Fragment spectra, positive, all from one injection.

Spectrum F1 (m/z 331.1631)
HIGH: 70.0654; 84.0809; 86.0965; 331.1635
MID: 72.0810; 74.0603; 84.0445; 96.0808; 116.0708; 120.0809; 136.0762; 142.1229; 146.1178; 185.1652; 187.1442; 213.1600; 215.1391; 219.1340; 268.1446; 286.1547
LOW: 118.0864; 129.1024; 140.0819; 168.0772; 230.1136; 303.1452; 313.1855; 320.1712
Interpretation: Ion formula probably C10H27N4O6S+. Possibly formed in the source. tR 2.3 min.

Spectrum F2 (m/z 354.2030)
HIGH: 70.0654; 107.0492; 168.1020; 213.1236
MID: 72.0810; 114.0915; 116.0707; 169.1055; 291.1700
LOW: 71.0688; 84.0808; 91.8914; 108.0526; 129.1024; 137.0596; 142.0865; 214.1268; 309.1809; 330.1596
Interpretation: C17H28N3O5+; most likely C17H27N3O5 as [M+H]+. No structure assigned. This scan alone may not settle the call. tR 2.2 min.
Possible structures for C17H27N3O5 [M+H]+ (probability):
CC(=O)NC(C(=O)N1CCCC1C(=O)N1CCCC1C(=O)O)C(C)C (in silico), p=12%
none of these, p=88%

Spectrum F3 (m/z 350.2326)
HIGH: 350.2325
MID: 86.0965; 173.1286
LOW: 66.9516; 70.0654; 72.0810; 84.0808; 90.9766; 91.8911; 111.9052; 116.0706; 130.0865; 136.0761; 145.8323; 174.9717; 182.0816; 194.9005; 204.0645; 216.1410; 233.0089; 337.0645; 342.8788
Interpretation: Ion formula probably C20H32NO4+. tR 2.2 min.

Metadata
Organism or sample type: Homo sapiens
Mass spectrometer: Q Exactive
Study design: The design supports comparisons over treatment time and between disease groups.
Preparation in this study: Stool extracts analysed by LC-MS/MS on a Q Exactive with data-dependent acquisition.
Material: feces
Time: week 2
Clinical group: Crohn's disease
Data set: Untargeted Metabolomics Samples UCSD
Keywords: untargeted metabolomics, LCMS
